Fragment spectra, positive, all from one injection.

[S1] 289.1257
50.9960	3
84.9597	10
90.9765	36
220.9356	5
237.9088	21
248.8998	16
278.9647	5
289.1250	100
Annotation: Likely inorganic or metal-containing ion. RT 0.5 min.

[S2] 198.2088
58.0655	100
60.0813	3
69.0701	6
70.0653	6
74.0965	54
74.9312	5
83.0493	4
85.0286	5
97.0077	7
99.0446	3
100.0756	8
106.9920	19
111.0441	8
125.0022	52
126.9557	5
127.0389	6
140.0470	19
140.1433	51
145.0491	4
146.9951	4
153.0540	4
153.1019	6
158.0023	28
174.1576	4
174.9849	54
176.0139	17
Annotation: Small ions: 140.1433 C9H18N+. RT 0.5 min.

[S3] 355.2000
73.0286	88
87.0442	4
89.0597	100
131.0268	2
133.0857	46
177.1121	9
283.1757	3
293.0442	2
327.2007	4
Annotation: Small ions: 89.0597 C4H9O2+, 73.0286 C3H5O2+. Commonly read as 89.0597 (polyethylene glycol unit), though other structures fit. Ranked ion formulas (unconfirmed): C17H33NaO4P+ 0.14. RT 0.5 min.

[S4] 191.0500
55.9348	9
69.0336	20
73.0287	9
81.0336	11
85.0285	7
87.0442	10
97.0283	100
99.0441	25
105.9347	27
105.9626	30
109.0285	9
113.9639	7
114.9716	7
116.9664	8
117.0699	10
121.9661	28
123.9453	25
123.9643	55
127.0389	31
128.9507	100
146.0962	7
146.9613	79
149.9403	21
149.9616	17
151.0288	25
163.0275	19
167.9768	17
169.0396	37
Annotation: Small ions: 117.0699 C9H9+, 87.0442 C4H7O2+, 85.0285 C4H5O2+, 81.0336 C5H5O+, 73.0287 C3H5O2+, 69.0336 C4H5O+. RT 0.5 min.

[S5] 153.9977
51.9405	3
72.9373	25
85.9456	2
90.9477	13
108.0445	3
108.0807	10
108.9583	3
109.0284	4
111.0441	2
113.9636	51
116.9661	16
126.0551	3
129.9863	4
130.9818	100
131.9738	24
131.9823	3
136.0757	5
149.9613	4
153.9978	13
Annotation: Likely inorganic or metal-containing ion. RT 0.5 min.

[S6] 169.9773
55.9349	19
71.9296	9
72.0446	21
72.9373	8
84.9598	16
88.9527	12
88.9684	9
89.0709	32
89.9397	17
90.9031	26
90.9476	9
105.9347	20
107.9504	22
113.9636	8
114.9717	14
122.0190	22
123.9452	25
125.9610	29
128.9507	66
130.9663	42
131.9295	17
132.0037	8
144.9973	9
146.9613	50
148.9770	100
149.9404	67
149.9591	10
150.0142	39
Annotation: Likely inorganic or metal-containing ion. RT 0.5 min.

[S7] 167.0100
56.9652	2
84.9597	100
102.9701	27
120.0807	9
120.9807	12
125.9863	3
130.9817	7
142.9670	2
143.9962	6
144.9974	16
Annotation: Probably not a sample metabolite as such: calcium adduct ion, CaC3H8N2O2Na+. RT 0.4 min.

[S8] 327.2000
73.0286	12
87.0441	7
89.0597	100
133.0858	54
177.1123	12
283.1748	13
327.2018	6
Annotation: [M+H]+ of C14H30O8, probably heptaethylene glycol, OCCOCCOCCOCCOCCOCCOCCO. RT 0.5 min.
Candidates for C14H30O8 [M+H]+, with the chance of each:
0.74 heptaethylene glycol, OCCOCCOCCOCCOCCOCCOCCO
0.26 something else
Peaks:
73.0286 = C3H5O2+
87.0441 = C4H7O2+
89.0597 = C4H9O2+ (*CCOCCO)
133.0858 = C6H13O3+ (*CCOCCOCCO)
177.1123 = C8H17O4+ (*CCOCCOCCOCCO)
283.1748 = C12H27O7+
327.2018 = C14H31O8+ (precursor)

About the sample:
Mass spectrometer: Q Exactive
Run type: blank
Method: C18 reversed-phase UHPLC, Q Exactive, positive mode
Project: EMP 500 Metabolomics
